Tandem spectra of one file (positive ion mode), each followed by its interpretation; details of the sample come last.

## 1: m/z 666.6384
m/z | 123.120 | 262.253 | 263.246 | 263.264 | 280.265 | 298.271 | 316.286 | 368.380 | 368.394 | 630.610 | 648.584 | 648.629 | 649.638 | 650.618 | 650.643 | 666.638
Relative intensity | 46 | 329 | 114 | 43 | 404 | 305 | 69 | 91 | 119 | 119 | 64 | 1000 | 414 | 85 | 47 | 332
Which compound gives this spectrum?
A weak lead: Cer 42:1;O3, C42H83NO4, [M+H]+. Confidence 0.52. It comes off at 5.9 min. Energy setting: 20.
Peaks:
262.253 C18H32N+
280.265 C18H34NO+
316.286 C18H38NO3+
648.629 C42H82NO3+ (H2O lost)
666.638 C42H84NO4+ (precursor)

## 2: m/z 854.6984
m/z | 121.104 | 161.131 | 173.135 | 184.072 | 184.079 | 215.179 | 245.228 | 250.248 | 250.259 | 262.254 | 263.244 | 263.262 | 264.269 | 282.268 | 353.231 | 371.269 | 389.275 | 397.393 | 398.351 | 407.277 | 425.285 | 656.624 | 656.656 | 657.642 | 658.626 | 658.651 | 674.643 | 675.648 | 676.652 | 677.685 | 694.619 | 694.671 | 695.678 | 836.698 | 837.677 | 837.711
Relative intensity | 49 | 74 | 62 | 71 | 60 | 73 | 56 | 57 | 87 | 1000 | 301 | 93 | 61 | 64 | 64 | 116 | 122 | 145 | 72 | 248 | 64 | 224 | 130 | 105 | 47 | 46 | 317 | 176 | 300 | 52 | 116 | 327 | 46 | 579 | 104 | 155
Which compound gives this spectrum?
A weak lead: HexCer 44:2;O3, C50H95NO9, [M+H]+. Confidence 0.58. It comes off at 5.9 min. Energy setting: 20.
Peaks:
161.131 C12H17+
215.179 C16H23+
245.228 C18H29+
262.254 C18H32N+
264.269 C18H34N+
353.231 C20H33O5+
656.624 C40H82NO5+
656.656 C41H86NO4+
657.642 C41H85O5+
658.651 C44H84NO2+
674.643 C44H84NO3+
675.648 C48H83O+
677.685 C45H89O3+
694.671 C44H88NO4+
836.698 C50H94NO8+ (H2O lost)
837.677 C50H93O9+ (NH3 lost)

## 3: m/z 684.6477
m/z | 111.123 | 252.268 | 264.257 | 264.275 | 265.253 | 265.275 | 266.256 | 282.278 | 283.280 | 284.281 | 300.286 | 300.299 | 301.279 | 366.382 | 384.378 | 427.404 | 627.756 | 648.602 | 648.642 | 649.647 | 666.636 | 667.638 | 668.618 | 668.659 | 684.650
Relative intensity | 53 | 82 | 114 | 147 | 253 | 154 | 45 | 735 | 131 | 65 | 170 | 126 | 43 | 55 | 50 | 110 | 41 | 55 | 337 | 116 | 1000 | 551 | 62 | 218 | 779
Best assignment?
Likely the lipid Cer 42:0;O4 (C42H85NO5, [M+H]+). Confidence 0.75. It comes off at 5.9 min. Energy setting: 20.
Peaks:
252.268 C17H34N+
265.253 C18H33O+
282.278 C18H36NO+
666.636 C42H84NO4+ (H2O lost)
668.618 C41H82NO5+ (CH4 lost)
684.650 C42H86NO5+ (precursor)

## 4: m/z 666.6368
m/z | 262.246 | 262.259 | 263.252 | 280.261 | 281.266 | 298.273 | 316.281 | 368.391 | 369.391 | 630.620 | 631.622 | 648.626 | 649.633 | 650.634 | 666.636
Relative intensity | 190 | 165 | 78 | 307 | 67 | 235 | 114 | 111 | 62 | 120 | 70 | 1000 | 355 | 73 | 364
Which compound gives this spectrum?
A weak lead: Cer 42:1;O3, C42H83NO4, [M+H]+. Confidence 0.53. It comes off at 5.9 min. Energy setting: 20.
Peaks:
280.261 C18H34NO+
298.273 C18H36NO2+
368.391 C24H50NO+
630.620 C42H80NO2+ (2 H2O lost)
648.626 C42H82NO3+ (H2O lost)
666.636 C42H84NO4+ (precursor)

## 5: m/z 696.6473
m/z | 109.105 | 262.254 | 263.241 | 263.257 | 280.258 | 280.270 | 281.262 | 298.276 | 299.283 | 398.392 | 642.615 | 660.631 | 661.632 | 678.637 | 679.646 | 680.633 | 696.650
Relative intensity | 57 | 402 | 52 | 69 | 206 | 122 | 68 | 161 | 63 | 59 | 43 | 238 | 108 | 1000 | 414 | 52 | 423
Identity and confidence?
Likely formula C43H85NO5 ([M+H]+, ion C43H86NO5+). Likely class: Sphingolipids. Confidence 0.96. It comes off at 5.9 min. Energy setting: 20.
Peaks:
262.254 C18H32N+
298.276 C18H36NO2+
642.615 C43H80NO2+ (3 H2O lost)
660.631 C43H82NO3+ (2 H2O lost)
678.637 C43H84NO4+ (H2O lost)
696.650 C43H86NO5+ (precursor)

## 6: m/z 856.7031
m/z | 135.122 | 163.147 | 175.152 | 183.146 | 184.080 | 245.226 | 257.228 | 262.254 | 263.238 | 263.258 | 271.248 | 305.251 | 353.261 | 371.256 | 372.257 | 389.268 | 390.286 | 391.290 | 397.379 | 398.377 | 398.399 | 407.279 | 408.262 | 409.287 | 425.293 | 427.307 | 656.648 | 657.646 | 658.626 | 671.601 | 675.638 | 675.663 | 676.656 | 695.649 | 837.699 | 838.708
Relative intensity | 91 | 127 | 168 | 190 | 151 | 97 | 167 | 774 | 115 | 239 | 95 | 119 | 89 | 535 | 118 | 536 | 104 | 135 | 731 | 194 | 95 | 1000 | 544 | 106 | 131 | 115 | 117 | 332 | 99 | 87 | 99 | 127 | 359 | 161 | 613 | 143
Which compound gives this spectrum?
Ion formula probably C53H94NO7+. Confidence 0.58. It comes off at 5.9 min. Energy setting: 20.
Peaks:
163.147 C12H19+
184.080 C5H14NO6+
245.226 C18H29+
257.228 C19H29+
262.254 C18H32N+
263.238 C18H31O+
371.256 C24H35O3+
389.268 C24H37O4+
390.286 C20H40NO6+
397.379 C29H49+
398.377 C28H48N+
398.399 C25H52NO2+
407.279 C24H39O5+
409.287 C31H37+
427.307 C24H43O6+
657.646 C41H85O5+
658.626 C47H80N+
671.601 C44H79O4+
675.638 C48H83O+
675.663 C45H87O3+
676.656 C44H86NO3+

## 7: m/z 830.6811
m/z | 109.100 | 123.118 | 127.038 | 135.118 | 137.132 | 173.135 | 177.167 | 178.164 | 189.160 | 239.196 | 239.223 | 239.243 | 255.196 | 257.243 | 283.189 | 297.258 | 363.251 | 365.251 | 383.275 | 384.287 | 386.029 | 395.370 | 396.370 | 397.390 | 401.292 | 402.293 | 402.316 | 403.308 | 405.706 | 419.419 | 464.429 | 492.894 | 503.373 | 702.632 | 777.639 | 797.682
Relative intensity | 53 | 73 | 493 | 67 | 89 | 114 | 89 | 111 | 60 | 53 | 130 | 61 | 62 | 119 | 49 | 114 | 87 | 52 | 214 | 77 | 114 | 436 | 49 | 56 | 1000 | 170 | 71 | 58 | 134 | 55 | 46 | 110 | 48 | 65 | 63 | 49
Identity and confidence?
Ion formula probably C51H92NO7+. Likely class: Steroids and steroid derivatives. Confidence 0.75. It comes off at 5.9 min. Energy setting: 20.
Peaks:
109.100 C8H13+
123.118 C9H15+
127.038 C6H7O3+
135.118 C10H15+
137.132 C10H17+
255.196 C15H27O3+
283.189 C16H27O4+
297.258 C22H33+
363.251 C22H35O4+
383.275 C29H35+
384.287 C25H38NO2+
395.370 C29H47+
402.316 C29H40N+
403.308 C22H43O6+
464.429 C33H54N+
503.373 C31H51O5+
777.639 C51H85O5+ (2 H2O + NH3 lost)

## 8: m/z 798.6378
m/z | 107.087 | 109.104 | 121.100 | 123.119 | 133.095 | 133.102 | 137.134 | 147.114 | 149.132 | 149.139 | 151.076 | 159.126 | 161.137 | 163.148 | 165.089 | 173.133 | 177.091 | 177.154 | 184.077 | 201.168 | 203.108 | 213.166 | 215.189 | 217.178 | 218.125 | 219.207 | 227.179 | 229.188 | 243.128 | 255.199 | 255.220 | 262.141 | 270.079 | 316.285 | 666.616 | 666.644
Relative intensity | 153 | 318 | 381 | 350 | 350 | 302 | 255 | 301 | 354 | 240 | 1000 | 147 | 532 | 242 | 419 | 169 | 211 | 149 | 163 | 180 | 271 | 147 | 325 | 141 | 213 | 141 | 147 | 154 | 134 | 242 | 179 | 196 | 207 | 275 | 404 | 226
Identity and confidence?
Fragments with one fitting formula: 149.139 C5H17N4O+, 137.134 C10H17+, 107.087 C8H11+. It comes off at 5.9 min. Energy setting: 20.

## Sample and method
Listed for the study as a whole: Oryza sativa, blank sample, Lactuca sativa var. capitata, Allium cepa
Acquired on: Waters Xevo G2 Q-Tof
Sample metadata: cultivar: Kyoshizuku; tissue: leaf, stem; organism: Cucumis sativus; growth med: soil (promix and vermiculite)
Dataset: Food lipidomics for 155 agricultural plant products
